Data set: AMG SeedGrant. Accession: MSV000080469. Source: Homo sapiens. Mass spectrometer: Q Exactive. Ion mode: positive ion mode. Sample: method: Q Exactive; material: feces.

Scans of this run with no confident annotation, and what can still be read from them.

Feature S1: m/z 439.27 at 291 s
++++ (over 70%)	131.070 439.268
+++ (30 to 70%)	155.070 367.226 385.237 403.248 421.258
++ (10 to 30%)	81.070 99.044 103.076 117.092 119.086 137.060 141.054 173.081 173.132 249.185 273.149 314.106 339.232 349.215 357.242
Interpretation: By mass alone: 173.132 C13H17+, 119.086 C9H11+, 81.070 C6H9+. No formula scored well. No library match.

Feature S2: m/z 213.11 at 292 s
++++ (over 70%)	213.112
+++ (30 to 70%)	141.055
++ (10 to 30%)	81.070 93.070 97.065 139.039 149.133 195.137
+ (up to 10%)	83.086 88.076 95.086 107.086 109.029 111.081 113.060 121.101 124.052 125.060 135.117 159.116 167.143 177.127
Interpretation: By mass alone: 135.117 C10H15+, 88.076 C4H10NO+, 83.086 C6H11+. No formula scored well. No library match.

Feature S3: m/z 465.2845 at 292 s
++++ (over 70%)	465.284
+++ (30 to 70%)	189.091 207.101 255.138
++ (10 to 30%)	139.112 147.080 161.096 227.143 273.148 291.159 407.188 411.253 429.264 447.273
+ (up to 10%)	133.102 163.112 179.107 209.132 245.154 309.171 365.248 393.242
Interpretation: By mass alone: 133.102 C10H13+. No formula scored well. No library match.

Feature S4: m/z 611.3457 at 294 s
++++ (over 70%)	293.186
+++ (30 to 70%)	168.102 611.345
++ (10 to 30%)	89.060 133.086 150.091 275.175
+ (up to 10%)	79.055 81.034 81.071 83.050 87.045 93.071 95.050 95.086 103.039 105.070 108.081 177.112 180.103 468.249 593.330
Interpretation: By mass alone: 103.039 C4H7O3+, 89.060 C4H9O2+, 81.034 C5H5O+. No formula scored well. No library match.

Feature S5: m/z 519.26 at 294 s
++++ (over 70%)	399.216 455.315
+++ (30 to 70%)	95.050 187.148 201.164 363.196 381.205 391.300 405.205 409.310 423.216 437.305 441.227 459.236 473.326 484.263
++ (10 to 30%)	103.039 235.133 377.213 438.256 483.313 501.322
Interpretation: By mass alone: 103.039 C4H7O3+, 95.050 C6H7O+. No formula scored well. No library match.

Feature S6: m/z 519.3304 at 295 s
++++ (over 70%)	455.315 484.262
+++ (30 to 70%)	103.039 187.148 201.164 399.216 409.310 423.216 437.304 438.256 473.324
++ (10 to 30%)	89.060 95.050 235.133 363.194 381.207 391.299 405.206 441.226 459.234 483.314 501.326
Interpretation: By mass alone: 103.039 C4H7O3+, 89.060 C4H9O2+. Commonly read as 89.060 (polyethylene glycol unit), though other structures fit. No formula scored well. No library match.

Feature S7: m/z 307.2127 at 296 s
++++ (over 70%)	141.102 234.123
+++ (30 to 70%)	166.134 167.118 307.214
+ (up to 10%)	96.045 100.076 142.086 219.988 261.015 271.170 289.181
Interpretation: No formula scored well. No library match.

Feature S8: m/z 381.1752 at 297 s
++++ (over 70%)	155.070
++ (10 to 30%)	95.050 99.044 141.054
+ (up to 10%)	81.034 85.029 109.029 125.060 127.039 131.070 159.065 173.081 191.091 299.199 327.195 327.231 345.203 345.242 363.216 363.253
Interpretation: By mass alone: 85.029 C4H5O2+. No formula scored well. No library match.

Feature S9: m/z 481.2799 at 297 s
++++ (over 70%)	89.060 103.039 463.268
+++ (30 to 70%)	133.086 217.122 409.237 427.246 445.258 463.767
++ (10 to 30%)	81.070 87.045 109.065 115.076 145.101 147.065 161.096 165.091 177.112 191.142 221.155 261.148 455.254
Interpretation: By mass alone: 115.076 C6H11O2+, 103.039 C4H7O3+, 89.060 C4H9O2+, 87.045 C4H7O2+, 81.070 C6H9+. Commonly read as 89.060 (polyethylene glycol unit), though other structures fit. No formula scored well. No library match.

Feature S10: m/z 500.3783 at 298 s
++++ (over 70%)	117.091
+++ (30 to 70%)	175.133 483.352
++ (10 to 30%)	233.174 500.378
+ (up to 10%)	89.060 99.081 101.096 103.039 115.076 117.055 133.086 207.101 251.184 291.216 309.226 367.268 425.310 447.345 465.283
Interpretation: No formula scored well. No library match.

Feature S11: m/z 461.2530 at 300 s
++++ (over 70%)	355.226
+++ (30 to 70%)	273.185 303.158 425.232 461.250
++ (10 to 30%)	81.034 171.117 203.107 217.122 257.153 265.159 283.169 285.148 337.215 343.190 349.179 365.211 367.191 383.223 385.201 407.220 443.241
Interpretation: By mass alone: 171.117 C13H15+. No formula scored well. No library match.

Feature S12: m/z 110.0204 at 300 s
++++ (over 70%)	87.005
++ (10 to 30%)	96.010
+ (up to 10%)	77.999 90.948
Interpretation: Likely magnesium adduct ion: MgC2H4N3O+.

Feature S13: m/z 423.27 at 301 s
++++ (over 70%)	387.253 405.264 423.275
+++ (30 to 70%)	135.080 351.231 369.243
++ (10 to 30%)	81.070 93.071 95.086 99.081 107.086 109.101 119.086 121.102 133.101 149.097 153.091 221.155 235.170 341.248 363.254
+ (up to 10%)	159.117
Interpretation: By mass alone: 133.101 C10H13+, 109.101 C8H13+, 107.086 C8H11+, 95.086 C7H11+, 81.070 C6H9+. No formula scored well. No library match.

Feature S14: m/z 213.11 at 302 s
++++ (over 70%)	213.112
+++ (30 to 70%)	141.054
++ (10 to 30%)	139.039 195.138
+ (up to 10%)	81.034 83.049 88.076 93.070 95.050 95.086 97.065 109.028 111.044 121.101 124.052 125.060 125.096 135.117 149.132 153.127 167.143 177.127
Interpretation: By mass alone: 88.076 C4H10NO+. No formula scored well. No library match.

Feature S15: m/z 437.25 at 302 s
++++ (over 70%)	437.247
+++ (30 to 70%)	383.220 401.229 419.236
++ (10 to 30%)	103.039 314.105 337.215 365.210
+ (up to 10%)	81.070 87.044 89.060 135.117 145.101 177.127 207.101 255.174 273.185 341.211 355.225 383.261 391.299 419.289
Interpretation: By mass alone: 135.117 C10H15+, 103.039 C4H7O3+, 89.060 C4H9O2+, 87.044 C4H7O2+, 81.070 C6H9+. Commonly read as 89.060 (polyethylene glycol unit), though other structures fit. No formula scored well. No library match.

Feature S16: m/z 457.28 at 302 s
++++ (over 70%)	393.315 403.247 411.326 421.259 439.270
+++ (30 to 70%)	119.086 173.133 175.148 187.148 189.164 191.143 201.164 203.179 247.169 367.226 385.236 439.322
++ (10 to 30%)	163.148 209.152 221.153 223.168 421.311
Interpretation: By mass alone: 173.133 C13H17+, 163.148 C12H19+, 119.086 C9H11+. No formula scored well. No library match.

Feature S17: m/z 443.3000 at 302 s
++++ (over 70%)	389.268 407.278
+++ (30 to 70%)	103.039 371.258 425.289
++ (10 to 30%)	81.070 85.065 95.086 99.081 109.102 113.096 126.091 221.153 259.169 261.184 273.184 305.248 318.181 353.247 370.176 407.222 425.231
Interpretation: By mass alone: 109.102 C8H13+, 103.039 C4H7O3+, 95.086 C7H11+, 81.070 C6H9+. No formula scored well. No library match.

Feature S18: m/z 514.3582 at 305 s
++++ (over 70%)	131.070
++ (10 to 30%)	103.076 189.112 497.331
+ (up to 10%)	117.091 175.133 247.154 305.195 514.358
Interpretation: No formula scored well. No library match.

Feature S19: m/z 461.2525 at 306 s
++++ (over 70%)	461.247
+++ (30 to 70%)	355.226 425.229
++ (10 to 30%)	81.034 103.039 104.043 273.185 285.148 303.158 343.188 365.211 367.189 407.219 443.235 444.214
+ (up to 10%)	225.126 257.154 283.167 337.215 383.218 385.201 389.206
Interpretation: By mass alone: 103.039 C4H7O3+. No formula scored well. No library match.

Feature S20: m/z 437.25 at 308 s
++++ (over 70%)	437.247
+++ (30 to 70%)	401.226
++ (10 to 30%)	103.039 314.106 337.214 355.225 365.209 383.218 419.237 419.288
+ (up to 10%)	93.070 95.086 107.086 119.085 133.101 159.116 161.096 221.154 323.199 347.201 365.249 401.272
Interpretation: By mass alone: 159.116 C12H15+, 133.101 C10H13+, 103.039 C4H7O3+, 95.086 C7H11+, 93.070 C7H9+. No formula scored well. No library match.

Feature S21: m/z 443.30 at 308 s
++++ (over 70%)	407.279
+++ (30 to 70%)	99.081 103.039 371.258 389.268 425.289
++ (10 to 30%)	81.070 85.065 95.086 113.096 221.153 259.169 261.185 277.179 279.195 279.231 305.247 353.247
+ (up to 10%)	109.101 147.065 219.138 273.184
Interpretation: By mass alone: 109.101 C8H13+, 103.039 C4H7O3+, 95.086 C7H11+, 81.070 C6H9+. No formula scored well. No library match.

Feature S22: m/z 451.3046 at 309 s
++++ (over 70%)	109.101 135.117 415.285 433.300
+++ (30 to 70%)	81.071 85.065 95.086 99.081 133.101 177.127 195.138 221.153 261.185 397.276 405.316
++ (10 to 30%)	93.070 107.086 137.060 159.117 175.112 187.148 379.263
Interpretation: By mass alone: 135.117 C10H15+, 133.101 C10H13+, 109.101 C8H13+, 95.086 C7H11+, 81.071 C6H9+. No formula scored well. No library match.
